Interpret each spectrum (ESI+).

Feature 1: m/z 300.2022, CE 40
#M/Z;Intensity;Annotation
243.1018;22;
241.0857;24;
236.0600;31;
234.0221;25;
231.0810;23;
231.0700;30;
218.0495;21;
202.0168;43;
199.0755;111;
190.0162;62;
182.0139;40;
181.0160;62;
179.9978;58;
179.0007;87;
177.0003;100;
155.0857;22;
146.1045;27;
144.0808;47;
133.0862;124;C6H13O3+ (C6H17NO4 lost)
131.0492;48;C9H7O+ (C3H23NO6 lost)
109.1013;23;
107.0499;21;
91.0540;24;
89.0600;999;C4H9O2+
87.0442;50;C4H7O2+
84.9598;26;
67.0544;26;
56.9649;30;
Result: Tentatively Hexaethylene glycol, OCCOCCOCCOCCOCCOCCO (C12H26O7, [M+NH4]+). Class: Organooxygen compounds.
Candidates for C12H26O7 [M+NH4]+, with the chance of each: Hexaethylene glycol, OCCOCCOCCOCCOCCOCCO 0.62 | none of these 0.38

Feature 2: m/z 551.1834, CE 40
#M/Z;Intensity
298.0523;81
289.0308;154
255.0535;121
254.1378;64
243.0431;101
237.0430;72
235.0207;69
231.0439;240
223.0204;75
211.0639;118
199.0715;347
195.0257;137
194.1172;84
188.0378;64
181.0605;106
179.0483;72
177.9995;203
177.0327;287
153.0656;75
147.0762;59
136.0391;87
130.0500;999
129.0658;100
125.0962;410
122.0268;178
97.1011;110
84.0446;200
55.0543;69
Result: By mass alone: 147.0762 C5H11N2O3+, 136.0391 C7H6NO2+, 130.0500 C5H8NO3+, 129.0658 C5H9N2O2+, 125.0962 C8H13O+, 97.1011 C7H13+, 84.0446 C4H6NO+, 55.0543 C4H7+. Commonly read as 84.0446 (glutamate or glutamine fragment), though other structures fit.

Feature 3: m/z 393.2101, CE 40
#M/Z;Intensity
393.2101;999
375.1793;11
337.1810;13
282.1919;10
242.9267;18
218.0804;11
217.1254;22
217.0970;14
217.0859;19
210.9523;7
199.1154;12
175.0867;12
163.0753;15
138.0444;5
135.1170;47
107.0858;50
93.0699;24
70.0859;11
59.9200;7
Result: The ion is C16H34NaO9+. This ion alone may not settle the call.

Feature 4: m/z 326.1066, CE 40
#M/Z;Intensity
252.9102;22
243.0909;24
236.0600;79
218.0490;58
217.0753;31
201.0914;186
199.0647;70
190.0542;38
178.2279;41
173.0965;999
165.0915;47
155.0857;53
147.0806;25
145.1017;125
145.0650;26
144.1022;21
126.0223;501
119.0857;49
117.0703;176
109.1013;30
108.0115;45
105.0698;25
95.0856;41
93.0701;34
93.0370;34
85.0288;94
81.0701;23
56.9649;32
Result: By mass alone: 155.0857 C12H11+, 145.1017 C11H13+, 117.0703 C9H9+, 85.0288 C4H5O2+.

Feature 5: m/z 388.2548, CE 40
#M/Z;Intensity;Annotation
301.1006;20;
227.1186;23;
204.1020;21;
177.1122;21;
173.0961;21;
163.1117;33;
149.0234;44;C8H5O3+
148.0040;26;
145.1016;30;
135.1170;39;
133.0862;230;C6H13O3+ (*CCOCCOCCO)
121.1015;45;C9H13+
119.0857;27;
114.0665;29;
109.1012;31;
107.0858;23;
89.0601;999;C4H9O2+ (*CCOCCO)
88.0395;36;
87.0442;50;C4H7O2+
85.0287;186;C4H5O2+
Result: [M+NH4]+ of C16H34O9, probably Octaethylene glycol, OCCOCCOCCOCCOCCOCCOCCOCCO. Class: Organooxygen compounds.
Candidates for C16H34O9 [M+NH4]+, with the chance of each: Octaethylene glycol, OCCOCCOCCOCCOCCOCCOCCOCCO 0.85 | none of these 0.15

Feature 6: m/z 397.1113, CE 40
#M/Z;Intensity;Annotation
381.3070;28;
299.0572;45;
284.2953;43;
281.0872;28;
257.0875;45;C8H17O9+ (C8H5NaO lost)
257.0704;29;
239.0772;53;C8H15O8+ (C8H7NaO2 lost)
239.0592;31;
221.1282;35;
221.1153;80;C11H18NaO3+ (C5H4O7 lost)
221.0789;999;C10H14NaO4+ (C6H8O6 lost)
211.0823;28;
203.1073;28;
199.0213;46;C6H8NaO6+ (C10H14O4 lost)
195.0870;30;
193.0849;32;
192.0815;35;
141.0185;39;
131.0495;131;C9H7O+
125.0963;32;
107.0857;28;
103.0546;36;
100.0758;46;
95.0857;31;
91.0543;30;
89.0599;41;C4H9O2+
85.0286;39;
84.0808;43;
Result: Ion C16H22NaO10+, likely [M+Na]+ of C16H22O10; structure open.

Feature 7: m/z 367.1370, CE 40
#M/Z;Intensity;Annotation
367.1369;51;precursor
308.3797;35;
233.0694;37;
222.8863;30;
196.0686;56;
195.0657;39;
191.1047;999;C10H16NaO2+ (C6H8O6 lost)
191.0712;79;C11H11O3+ (C5H13NaO5 lost)
188.1316;28;
148.0043;40;
145.1014;104;C11H13+
137.0795;49;
136.0759;38;
121.1016;36;
119.0855;55;C9H11+
105.0702;36;
91.0543;51;C7H7+
85.0286;43;C4H5O2+
78.8747;35;
Result: Best ion formula, uncertain: C16H24NaO8+.

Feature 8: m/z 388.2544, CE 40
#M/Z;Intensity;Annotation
301.0060;39;
244.9658;47;
240.8339;30;
190.7969;47;
176.1511;46;
164.9305;49;
163.8459;47;
133.1006;55;C10H13+
133.0861;276;C6H13O3+ (*CCOCCOCCO)
123.0798;25;
121.0132;47;C3H5O5+
113.0386;41;C9H5+
102.1108;36;
93.0699;53;C7H9+
89.0599;999;C4H9O2+ (*CCOCCO)
85.0283;60;C4H5O2+
Result: [M+NH4]+ of C16H34O9, probably Octaethylene glycol, OCCOCCOCCOCCOCCOCCOCCOCCO.
Candidates for C16H34O9 [M+NH4]+, with the chance of each: Octaethylene glycol, OCCOCCOCCOCCOCCOCCOCCOCCO 0.83 | none of these 0.17

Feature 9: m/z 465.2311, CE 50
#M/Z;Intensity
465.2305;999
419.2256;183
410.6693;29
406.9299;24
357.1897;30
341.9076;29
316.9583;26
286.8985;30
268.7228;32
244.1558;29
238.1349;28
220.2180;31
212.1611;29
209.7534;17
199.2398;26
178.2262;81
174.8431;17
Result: Best ion formula, uncertain: C19H38NaO11+. This ion alone may not settle the call.

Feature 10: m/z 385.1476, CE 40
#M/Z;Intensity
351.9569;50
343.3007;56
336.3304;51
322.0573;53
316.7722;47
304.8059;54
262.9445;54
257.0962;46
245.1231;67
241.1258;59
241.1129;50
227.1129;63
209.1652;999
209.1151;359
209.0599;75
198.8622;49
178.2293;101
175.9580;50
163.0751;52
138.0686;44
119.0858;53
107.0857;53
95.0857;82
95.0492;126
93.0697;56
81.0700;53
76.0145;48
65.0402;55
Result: The ion is C16H26NaO9+. This scan alone may not settle the call. Some main peaks are unassigned, so the spectrum may be mixed.

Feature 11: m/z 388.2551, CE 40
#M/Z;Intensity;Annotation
377.4424;33;
257.0699;52;
245.9101;20;
239.0582;46;
226.9109;32;
212.1276;42;C11H18NO3+ (C5H20O6 lost)
212.0680;69;
211.0643;50;
207.0539;41;
163.0276;48;
134.0747;32;
133.0862;254;C6H13O3+ (*CCOCCOCCO)
132.8913;36;
95.0856;39;
93.0698;33;
89.0599;999;C4H9O2+ (*CCOCCO)
87.0442;54;C4H7O2+
85.0284;59;C4H5O2+
Result: [M+NH4]+ of C16H34O9, probably Octaethylene glycol, OCCOCCOCCOCCOCCOCCOCCOCCO. Class: Organooxygen compounds.
Candidates for C16H34O9 [M+NH4]+, with the chance of each: Octaethylene glycol, OCCOCCOCCOCCOCCOCCOCCOCCO 0.86 | none of these 0.14

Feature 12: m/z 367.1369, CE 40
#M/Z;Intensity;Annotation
323.1188;44;
318.9217;35;
294.6976;27;
251.0807;33;
223.9044;30;
191.1047;999;C10H16NaO2+ (C6H8O6 lost)
191.0706;100;C11H11O3+ (C5H13NaO5 lost)
66.0339;22;
Result: Ion C16H24NaO8+, likely [M+Na]+ of C16H24O8; structure open. This scan alone may not settle the call.

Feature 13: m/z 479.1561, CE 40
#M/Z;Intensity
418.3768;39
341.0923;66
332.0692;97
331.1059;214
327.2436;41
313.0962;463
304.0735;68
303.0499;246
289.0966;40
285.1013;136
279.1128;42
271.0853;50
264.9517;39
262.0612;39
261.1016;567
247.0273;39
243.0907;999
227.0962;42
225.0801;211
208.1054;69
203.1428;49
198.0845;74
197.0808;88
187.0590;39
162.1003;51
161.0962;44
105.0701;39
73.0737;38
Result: No confident match or formula.

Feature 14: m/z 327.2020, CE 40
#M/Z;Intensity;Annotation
280.9054;34;
252.9109;35;
233.0367;20;
144.0811;22;
133.0863;92;C6H13O3+ (C8H18O5 lost)
121.0650;23;
109.1011;33;
98.9843;53;
89.0600;999;C4H9O2+
87.0442;38;
85.0286;56;C4H5O2+
84.9599;22;
81.0701;20;
56.9649;20;
Result: Tentatively heptaethylene glycol, OCCOCCOCCOCCOCCOCCOCCO (C14H30O8, [M+H]+). Class: Organooxygen compounds.
Candidates for C14H30O8 [M+H]+, with the chance of each: heptaethylene glycol, OCCOCCOCCOCCOCCOCCOCCO 0.69 | none of these 0.31

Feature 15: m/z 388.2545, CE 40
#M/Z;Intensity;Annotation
361.9730;49;
360.9079;47;
349.8729;46;
339.0047;48;
315.9940;47;
313.8431;25;
272.1862;28;
257.0691;80;
212.0679;57;
207.0547;47;
134.1042;48;
133.0859;251;C6H13O3+ (*CCOCCOCCO)
89.0598;999;C4H9O2+ (*CCOCCO)
87.0439;52;C4H7O2+
85.0284;101;C4H5O2+
Result: [M+NH4]+ of C16H34O9, probably Octaethylene glycol, OCCOCCOCCOCCOCCOCCOCCOCCO. Class: Organooxygen compounds.
Candidates for C16H34O9 [M+NH4]+, with the chance of each: Octaethylene glycol, OCCOCCOCCOCCOCCOCCOCCOCCO 0.86 | none of these 0.14

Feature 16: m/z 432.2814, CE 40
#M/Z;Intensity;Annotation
362.0726;49;
351.0489;58;
305.1978;53;
235.1724;42;
209.8563;47;
191.0712;44;C11H11O3+
183.8090;36;
178.2262;51;
133.8560;26;
133.0863;266;C6H13O3+ (*CCOCCOCCO)
123.1170;148;C9H15+
99.0395;50;
95.0858;69;C7H11+
89.0601;999;C4H9O2+ (*CCOCCO)
87.0443;84;C4H7O2+
85.0286;134;C4H5O2+
60.9431;47;
60.0810;46;
Result: [M+NH4]+ of C18H38O10, probably Nonaethylene glycol, OCCOCCOCCOCCOCCOCCOCCOCCOCCO. Class: Organooxygen compounds.
Candidates for C18H38O10 [M+NH4]+, with the chance of each: Nonaethylene glycol, OCCOCCOCCOCCOCCOCCOCCOCCOCCO 0.72 | none of these 0.28

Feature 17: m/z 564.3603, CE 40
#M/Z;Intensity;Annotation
550.2422;35;
543.5755;41;
524.1033;34;
515.1333;35;
427.2074;34;
412.1756;33;
312.7734;37;
311.3038;40;
301.0773;36;
286.7464;36;
264.7980;33;
257.0504;79;C7H13O10+
256.0538;63;
213.0238;122;C5H9O9+
212.0283;81;
199.8976;31;
187.0084;112;C3H7O9+
186.0123;31;
177.1125;52;C8H17O4+ (*CCOCCOCCOCCO)
176.9706;36;
133.0863;444;C6H13O3+ (*CCOCCOCCO)
131.0495;64;C9H7O+
115.0565;213;
92.9733;33;
90.0631;56;
89.0600;999;C4H9O2+ (*CCOCCO)
87.0441;123;C4H7O2+
62.0601;104;
Result: [M+NH4]+ of C24H50O13, probably dodecaethylene glycol, OCCOCCOCCOCCOCCOCCOCCOCCOCCOCCOCCOCCO. Class: Organooxygen compounds.
Candidates for C24H50O13 [M+NH4]+, with the chance of each: dodecaethylene glycol, OCCOCCOCCOCCOCCOCCOCCOCCOCCOCCOCCOCCO 0.80 | none of these 0.20

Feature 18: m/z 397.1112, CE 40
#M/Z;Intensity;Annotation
376.2133;51;
360.1359;58;
339.9060;51;
336.9060;63;
284.2957;105;
273.9230;63;
239.0770;137;C8H15O8+ (C8H7NaO2 lost)
239.0600;65;
221.0789;999;C10H14NaO4+ (C6H8O6 lost)
193.8603;35;
186.0226;81;
182.8022;64;
178.2267;188;
165.9445;40;
158.0882;34;
114.0664;72;
106.1009;34;
100.0760;34;
96.9283;35;
86.0422;57;
84.0809;62;
Result: Best ion formula, uncertain: C16H22NaO10+.

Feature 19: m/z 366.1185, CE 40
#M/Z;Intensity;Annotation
354.4131;30;
349.7363;30;
257.9832;27;
226.0628;105;C14H10O3+•
221.2242;32;
197.0626;69;
192.1104;52;
191.1070;56;C12H15O2+ (C5H5NO6 lost)
190.0865;35;
188.0558;58;C7H10NO5+ (C10H10O3 lost)
185.0597;150;C12H9O2+ (C5H11NO6 lost)
180.0568;32;
178.2240;38;
163.0756;40;
161.0598;999;C10H9O2+
157.0659;34;
141.0183;129;C6H5O4+
113.0232;44;C5H5O3+
106.9481;32;
100.0371;32;
97.0284;68;C5H5O2+
85.0841;59;
85.0285;161;C4H5O2+
84.0810;202;C5H10N+
72.0444;37;
Result: Best ion formula, uncertain: C17H20NO8+.

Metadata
Species named by the depositors: Homo sapiens
Data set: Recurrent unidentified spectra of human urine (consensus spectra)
